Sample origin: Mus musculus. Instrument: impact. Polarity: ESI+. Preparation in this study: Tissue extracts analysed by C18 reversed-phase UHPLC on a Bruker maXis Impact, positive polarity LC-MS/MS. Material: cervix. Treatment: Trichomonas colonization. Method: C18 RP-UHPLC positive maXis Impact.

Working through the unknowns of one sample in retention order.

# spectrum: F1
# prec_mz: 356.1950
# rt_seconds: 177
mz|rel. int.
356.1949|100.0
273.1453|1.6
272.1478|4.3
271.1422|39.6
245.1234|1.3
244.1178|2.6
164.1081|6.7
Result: Ion C18H27N3NaO3+, likely [M+Na]+ of C18H27N3O3; structure open. Another ion of the same compound would help confirm this. (p = 0.85).
Peak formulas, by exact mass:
  164.1081 C10H14NO+
  271.1422 C14H20N2NaO2+ (C4H7NO lost)
  356.1949 C18H27N3NaO3+ (precursor)

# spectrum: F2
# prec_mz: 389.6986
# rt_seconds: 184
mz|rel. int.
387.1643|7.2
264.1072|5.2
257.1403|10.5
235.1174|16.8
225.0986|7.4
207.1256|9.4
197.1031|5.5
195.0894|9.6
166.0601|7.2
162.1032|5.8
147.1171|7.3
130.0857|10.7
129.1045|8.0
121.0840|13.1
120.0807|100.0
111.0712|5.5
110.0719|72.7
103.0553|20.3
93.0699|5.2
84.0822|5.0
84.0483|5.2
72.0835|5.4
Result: By mass alone: 162.1032 C9H12N3+, 147.1171 C11H15+, 120.0807 C8H10N+, 103.0553 C8H7+, 93.0699 C7H9+. Often a marker: 120.0807 (phenylalanine immonium); isomers are possible.

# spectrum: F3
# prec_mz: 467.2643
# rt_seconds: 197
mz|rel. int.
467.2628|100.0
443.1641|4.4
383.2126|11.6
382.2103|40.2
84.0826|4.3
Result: Ion C24H36N4NaO4+, likely [M+Na]+ of C24H36N4O4; structure open. (p = 0.79).
Ranked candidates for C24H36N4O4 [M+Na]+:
  CC(C)NC(=O)N1CCC(CC(=O)O)C(CCN2CC3CC(C2)c2cccc(=O)n2C3)C1 0.14
  CCCNC(=O)N(C)CC1Oc2ncc(C3=CCCC3)cc2C(=O)N(C(C)CO)CC1C 0.06
  not listed 0.80
Peak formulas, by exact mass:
  382.2103 C20H29N3NaO3+ (C4H7NO lost)
  467.2628 C24H36N4NaO4+ (precursor)

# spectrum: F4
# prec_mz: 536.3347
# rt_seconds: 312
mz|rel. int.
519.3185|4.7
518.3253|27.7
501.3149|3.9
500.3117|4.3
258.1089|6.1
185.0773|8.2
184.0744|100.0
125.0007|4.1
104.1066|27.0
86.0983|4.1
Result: Ion C26H51NO8P+, likely [M+H]+ of C26H50NO8P; structure open. A better scan would help confirm this. (p = 0.76).
Peak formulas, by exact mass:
  104.1066 C5H14NO+
  125.0007 C2H6O4P+
  184.0744 C5H15NO4P+
  518.3253 C26H49NO7P+ (H2O lost)

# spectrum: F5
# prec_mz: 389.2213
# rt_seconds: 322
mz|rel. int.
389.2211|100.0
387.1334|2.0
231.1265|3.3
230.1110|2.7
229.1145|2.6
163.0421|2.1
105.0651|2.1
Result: Ion formula probably C23H30N2NaO2+. A better scan would help confirm this.

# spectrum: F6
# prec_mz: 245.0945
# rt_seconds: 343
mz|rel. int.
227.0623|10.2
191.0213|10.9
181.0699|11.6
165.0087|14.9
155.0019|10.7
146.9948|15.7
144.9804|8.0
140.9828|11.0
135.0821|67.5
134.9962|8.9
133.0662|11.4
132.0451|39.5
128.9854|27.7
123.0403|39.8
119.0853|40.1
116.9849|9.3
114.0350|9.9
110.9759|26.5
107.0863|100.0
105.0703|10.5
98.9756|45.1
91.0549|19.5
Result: By mass alone: 119.0853 C9H11+, 107.0863 C8H11+, 105.0703 C8H9+, 91.0549 C7H7+. Often a marker: 91.0549 (benzyl or tropylium); isomers are possible.

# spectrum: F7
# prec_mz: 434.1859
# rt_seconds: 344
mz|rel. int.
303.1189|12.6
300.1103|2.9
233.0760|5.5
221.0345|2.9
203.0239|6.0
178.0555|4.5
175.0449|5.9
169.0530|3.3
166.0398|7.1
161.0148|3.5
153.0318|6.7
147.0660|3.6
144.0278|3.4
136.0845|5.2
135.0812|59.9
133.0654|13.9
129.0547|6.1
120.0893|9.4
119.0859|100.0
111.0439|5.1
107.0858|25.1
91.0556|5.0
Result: By mass alone: 135.0812 C9H11O+, 119.0859 C9H11+, 107.0858 C8H11+.

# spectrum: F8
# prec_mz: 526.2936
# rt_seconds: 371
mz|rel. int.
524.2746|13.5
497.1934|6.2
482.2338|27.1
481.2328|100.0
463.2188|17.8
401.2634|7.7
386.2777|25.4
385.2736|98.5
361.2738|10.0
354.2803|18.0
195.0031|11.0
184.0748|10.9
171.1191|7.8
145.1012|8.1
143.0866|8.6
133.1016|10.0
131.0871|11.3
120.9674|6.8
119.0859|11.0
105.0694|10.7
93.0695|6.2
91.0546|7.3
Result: Ion formula probably C27H45NO7P+.

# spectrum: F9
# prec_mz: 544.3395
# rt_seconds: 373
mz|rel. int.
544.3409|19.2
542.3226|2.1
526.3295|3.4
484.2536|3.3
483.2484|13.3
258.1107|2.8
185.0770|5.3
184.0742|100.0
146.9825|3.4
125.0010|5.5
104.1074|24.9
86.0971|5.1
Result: Likely the lipid LPC 20:4 (C28H50NO7P, [M+H]+). (p = 0.73).
Peak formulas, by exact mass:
  86.0971 C5H12N+
  104.1074 C5H14NO+
  125.0010 C2H6O4P+
  184.0742 C5H15NO4P+
  544.3409 C28H51NO7P+ (precursor)

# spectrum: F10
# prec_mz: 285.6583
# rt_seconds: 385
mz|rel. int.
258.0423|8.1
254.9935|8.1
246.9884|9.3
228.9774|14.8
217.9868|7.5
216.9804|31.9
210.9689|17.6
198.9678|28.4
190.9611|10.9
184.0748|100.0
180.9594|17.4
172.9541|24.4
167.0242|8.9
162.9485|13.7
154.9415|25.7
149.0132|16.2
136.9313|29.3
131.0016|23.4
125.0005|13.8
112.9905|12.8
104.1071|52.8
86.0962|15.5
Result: Likely inorganic or metal-containing ion. A better scan would help confirm this. (p = 0.78)

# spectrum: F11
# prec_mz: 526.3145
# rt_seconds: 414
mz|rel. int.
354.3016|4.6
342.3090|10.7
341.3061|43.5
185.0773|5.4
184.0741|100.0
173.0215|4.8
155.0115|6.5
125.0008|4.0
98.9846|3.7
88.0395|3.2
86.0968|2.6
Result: Tentatively the lipid LPS 18:0 (C24H48NO9P, [M+H]+). (p = 0.57).
Peak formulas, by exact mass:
  155.0115 C3H8O5P+
  173.0215 C3H10O6P+
  184.0741 C5H15NO4P+
  341.3061 C21H41O3+
  354.3016 C21H40NO3+

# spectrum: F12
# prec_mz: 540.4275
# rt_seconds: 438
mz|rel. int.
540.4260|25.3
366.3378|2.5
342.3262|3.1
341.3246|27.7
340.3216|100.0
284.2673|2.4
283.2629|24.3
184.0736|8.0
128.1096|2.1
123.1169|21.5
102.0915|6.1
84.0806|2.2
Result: Ion C31H58NO6+, likely [M+H]+ of C31H57NO6; structure open. (p = 0.81).
Ranked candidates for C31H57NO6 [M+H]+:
  CCCCCCCCCCCCCCCC(=O)OCCN1C(C)(C)CC(OC(=O)CCC(=O)O)CC1(C)C (in silico) 0.23
  not listed 0.77
Peak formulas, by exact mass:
  102.0915 C5H12NO+
  123.1169 C9H15+
  340.3216 C21H42NO2+
  540.4260 C31H58NO6+ (precursor)

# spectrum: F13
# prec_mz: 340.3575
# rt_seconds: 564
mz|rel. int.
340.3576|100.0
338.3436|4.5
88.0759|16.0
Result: Ion C22H46NO+, likely [M+H]+ of C22H45NO; structure open. (p = 0.93).
Ranked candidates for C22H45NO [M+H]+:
  4-octadecylmorpholine, CCCCCCCCCCCCCCCCCCN1CCOCC1 0.15
  N-octadecylbutanamide, CCCCCCCCCCCCCCCCCCNC(=O)CCC 0.04
  not listed 0.81
Peak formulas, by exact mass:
  88.0759 C4H10NO+
  340.3576 C22H46NO+ (precursor)

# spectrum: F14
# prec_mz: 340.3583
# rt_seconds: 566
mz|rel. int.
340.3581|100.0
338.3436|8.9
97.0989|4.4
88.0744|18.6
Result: Ion formula probably C22H46NO+.

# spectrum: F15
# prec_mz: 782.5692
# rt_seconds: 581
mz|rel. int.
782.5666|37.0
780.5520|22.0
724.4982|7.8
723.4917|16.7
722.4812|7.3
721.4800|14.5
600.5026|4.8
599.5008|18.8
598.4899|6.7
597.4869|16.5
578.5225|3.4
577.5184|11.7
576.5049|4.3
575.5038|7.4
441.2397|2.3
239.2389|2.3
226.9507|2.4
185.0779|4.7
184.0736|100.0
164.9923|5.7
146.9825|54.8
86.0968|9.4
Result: Ion formula probably C42H82NNaO8P+. Likely class: Glycerophospholipids. (p = 0.86).
Peak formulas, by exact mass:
  86.0968 C5H12N+
  146.9825 C2H5NaO4P+
  164.9923 C2H7NaO5P+
  577.5184 C35H70NaO4+
  782.5666 C42H82NNaO8P+ (precursor)

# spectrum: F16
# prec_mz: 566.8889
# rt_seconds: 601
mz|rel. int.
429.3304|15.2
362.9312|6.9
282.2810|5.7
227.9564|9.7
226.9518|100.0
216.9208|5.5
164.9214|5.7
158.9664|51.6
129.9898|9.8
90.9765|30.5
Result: Likely inorganic or metal-containing ion. (p = 0.80)

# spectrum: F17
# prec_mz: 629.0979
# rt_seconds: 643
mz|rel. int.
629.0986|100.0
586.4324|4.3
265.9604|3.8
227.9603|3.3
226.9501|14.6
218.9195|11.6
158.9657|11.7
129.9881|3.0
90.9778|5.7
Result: Likely inorganic or metal-containing ion. (p = 0.80)

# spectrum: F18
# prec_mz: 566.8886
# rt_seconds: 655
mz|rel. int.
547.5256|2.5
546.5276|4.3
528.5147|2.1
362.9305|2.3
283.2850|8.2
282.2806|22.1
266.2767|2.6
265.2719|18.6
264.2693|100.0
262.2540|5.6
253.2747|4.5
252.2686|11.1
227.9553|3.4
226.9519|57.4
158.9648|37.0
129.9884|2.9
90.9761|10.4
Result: Likely inorganic or metal-containing ion. A better scan would help confirm this. (p = 0.76)

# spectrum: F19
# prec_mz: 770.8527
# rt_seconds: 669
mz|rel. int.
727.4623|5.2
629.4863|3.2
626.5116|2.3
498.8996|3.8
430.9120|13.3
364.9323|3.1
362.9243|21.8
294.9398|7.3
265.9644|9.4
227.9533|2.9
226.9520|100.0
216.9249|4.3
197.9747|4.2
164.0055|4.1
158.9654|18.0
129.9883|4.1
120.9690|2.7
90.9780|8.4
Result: Likely salt cluster ion: C11H7O18F6Na10+. A better scan would help confirm this. (p = 0.88)

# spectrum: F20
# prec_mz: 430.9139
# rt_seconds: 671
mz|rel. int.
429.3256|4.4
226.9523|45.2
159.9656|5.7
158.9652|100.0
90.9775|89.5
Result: Likely salt cluster ion: C6H6O12Na7+. (p = 0.84)

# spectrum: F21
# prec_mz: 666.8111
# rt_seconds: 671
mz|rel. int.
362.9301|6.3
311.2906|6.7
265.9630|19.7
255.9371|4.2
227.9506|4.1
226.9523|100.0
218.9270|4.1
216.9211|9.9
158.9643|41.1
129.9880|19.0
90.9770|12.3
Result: Likely inorganic or metal-containing ion. (p = 0.80)

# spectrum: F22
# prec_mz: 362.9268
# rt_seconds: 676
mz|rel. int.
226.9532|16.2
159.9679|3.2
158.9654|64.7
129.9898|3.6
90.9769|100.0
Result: Likely salt cluster ion: C5H5O10Na6+. (p = 0.94)
